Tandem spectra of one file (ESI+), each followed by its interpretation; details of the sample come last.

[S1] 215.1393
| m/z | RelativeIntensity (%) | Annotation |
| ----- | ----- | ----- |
| 70.067 | 38 |  |
| 72.083 | 23 |  |
| 116.043 | 3 |  |
| 116.071 | 100 | C5H10NO2+ (loss of C5H9NO) |
| 117.075 | 6 |  |
| 125.070 | 3 |  |
Annotation: Likely formula C10H18N2O3 ([M+H]+, ion C10H19N2O3+). A better scan would help confirm this. It comes off at 0.4 min.

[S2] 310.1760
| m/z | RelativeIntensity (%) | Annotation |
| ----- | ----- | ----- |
| 70.067 | 23 |  |
| 98.061 | 18 | C5H8NO+ |
| 116.071 | 27 | C5H10NO2+ (loss of C10H14N2O2) |
| 123.044 | 2 |  |
| 126.056 | 9 | C6H8NO2+ (loss of C9H16N2O2) |
| 130.051 | 2 |  |
| 136.078 | 9 |  |
| 167.120 | 6 |  |
| 174.995 | 2 |  |
| 180.086 | 4 |  |
| 213.124 | 100 | C10H17N2O3+ (loss of C5H7NO) |
| 214.125 | 9 |  |
| 310.177 | 6 | precursor |
Annotation: [M+H]+ of C15H23N3O4; probably Pro-Pro-Pro, O=C(O)C1CCCN1C(=O)C1CCCN1C(=O)C1CCCN1 or a near isomer. It comes off at 0.4 min.
Candidates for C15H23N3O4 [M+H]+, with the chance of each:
Pro-Pro-Pro, O=C(O)C1CCCN1C(=O)C1CCCN1C(=O)C1CCCN1, p=0.76
not listed, p=0.24

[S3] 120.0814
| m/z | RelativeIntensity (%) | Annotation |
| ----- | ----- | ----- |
| 65.040 | 2 |  |
| 77.040 | 22 |  |
| 78.046 | 2 |  |
| 91.055 | 28 | C7H7+ (loss of CH3N) |
| 92.059 | 4 |  |
| 93.071 | 4 | C7H9+ (loss of HCN) |
| 95.050 | 19 |  |
| 96.054 | 2 |  |
| 102.048 | 8 |  |
| 103.055 | 100 | C8H7+ (loss of NH3) |
| 104.059 | 10 |  |
| 105.045 | 66 |  |
| 106.049 | 5 |  |
| 118.065 | 13 |  |
| 120.081 | 21 | precursor |
Annotation: Best ion formula, uncertain: C8H10N+. A better scan would help confirm this. It comes off at 0.5 min.

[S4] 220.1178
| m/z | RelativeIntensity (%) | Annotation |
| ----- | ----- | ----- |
| 70.031 | 6 |  |
| 90.056 | 8 | C3H8NO2+ (loss of C6H10O3) |
| 95.050 | 4 | C6H7O+ (loss of C3H11NO4) |
| 98.024 | 9 | C4H4NO2+ (loss of C5H14O3) |
| 103.055 | 19 | C8H7+ (loss of CH11NO5) |
| 116.035 | 4 |  |
| 120.081 | 100 | C8H10N+ (loss of CH8O5) |
| 124.076 | 15 | C7H10NO+ (loss of C2H8O4) |
| 142.088 | 9 | C7H12NO2+ (loss of C2H6O3) |
| 184.095 | 6 |  |
| 202.110 | 5 |  |
Annotation: Likely pantothenic acid, CC(C)(CO)C(O)C(=O)NCCC(=O)O (C9H17NO5, [M+H]+). It comes off at 0.6 min.
Candidates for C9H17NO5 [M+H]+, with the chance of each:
pantothenic acid, CC(C)(CO)C(O)C(=O)NCCC(=O)O, p=0.89
not listed, p=0.11

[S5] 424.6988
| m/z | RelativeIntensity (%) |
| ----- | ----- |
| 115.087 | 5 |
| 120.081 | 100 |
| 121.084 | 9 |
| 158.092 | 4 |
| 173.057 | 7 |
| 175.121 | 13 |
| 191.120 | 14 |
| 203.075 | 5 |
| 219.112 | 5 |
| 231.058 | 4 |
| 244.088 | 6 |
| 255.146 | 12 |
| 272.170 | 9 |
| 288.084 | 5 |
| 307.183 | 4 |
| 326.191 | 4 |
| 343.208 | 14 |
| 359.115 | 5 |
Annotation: By mass alone: 120.081 C8H10N+, 115.087 C5H11N2O+. Possible markers: 120.081 (phenylalanine immonium). No confident formula. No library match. It comes off at 1.6 min.

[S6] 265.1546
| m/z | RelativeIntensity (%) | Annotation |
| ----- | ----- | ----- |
| 70.068 | 5 |  |
| 72.084 | 16 |  |
| 103.056 | 11 |  |
| 116.071 | 25 | C5H10NO2+ (loss of C9H11NO) |
| 120.081 | 100 | C8H10N+ (loss of C6H11NO3) |
| 121.085 | 13 |  |
| 131.001 | 5 |  |
| 166.085 | 7 |  |
Annotation: Tentatively Valylphenylalanine, CC(C)C(N)C(=O)NC(Cc1ccccc1)C(=O)O or a related isomer (C14H20N2O3, [M+H]+). Likely class: Carboxylic acids and derivatives. A better scan would help confirm this. It comes off at 2.0 min.
Candidates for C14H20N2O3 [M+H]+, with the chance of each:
Valylphenylalanine, CC(C)C(N)C(=O)NC(Cc1ccccc1)C(=O)O, p=0.11
not listed, p=0.89

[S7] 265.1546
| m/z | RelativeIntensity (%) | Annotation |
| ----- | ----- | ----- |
| 70.067 | 3 |  |
| 72.082 | 10 | C4H10N+ (loss of C10H11NO3) |
| 103.056 | 12 | C8H7+ (loss of C6H14N2O3) |
| 116.071 | 21 | C5H10NO2+ (loss of C9H11NO) |
| 120.081 | 100 | C8H10N+ (loss of C6H11NO3) |
| 121.085 | 11 |  |
| 166.087 | 7 | C9H12NO2+ (loss of C5H9NO) |
Annotation: Tentatively Phenamide, CC(C)(N)CC(=O)NC(Cc1ccccc1)C(=O)O or a related isomer (C14H20N2O3, [M+H]+). A better scan would help confirm this. It comes off at 2.1 min.

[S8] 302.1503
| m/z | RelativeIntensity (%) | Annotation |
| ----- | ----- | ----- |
| 114.056 | 9 | C5H8NO2+ (loss of C11H12N2O) |
| 116.070 | 6 | C5H10NO2+ (loss of C11H10N2O) |
| 125.067 | 3 |  |
| 129.105 | 3 |  |
| 130.066 | 10 | C9H8N+ (loss of C7H12N2O3) |
| 132.082 | 35 | C9H10N+ (loss of C7H10N2O3) |
| 133.084 | 8 |  |
| 142.064 | 12 |  |
| 144.082 | 9 | C10H10N+ (loss of C6H10N2O3) |
| 159.093 | 100 | C10H11N2+ (loss of C6H9NO3) |
| 160.096 | 11 |  |
| 170.060 | 25 |  |
| 171.069 | 3 |  |
| 285.123 | 5 |  |
Annotation: [M+H]+ of C16H19N3O3; probably trp-pro, NC(Cc1c[nH]c2ccccc12)C(=O)N1CCCC1C(=O)O or a near isomer. Likely class: Carboxylic acids and derivatives. It comes off at 3.2 min.
Candidates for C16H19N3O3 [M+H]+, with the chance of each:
trp-pro, NC(Cc1c[nH]c2ccccc12)C(=O)N1CCCC1C(=O)O, p=0.85
not listed, p=0.15

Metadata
Source given for the study: food metagenome
Instrument: maXis
Study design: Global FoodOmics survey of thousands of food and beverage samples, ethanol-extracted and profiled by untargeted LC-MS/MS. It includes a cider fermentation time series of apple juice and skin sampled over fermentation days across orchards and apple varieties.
Sample: extract: ethanol-water; material: food; method: C18 reverse phase, positive ESI, maXis Impact HD
Title: GFOP - Food - Plate1-26;28
Tags: Food, Global FoodOmics, GFOP, Beverage
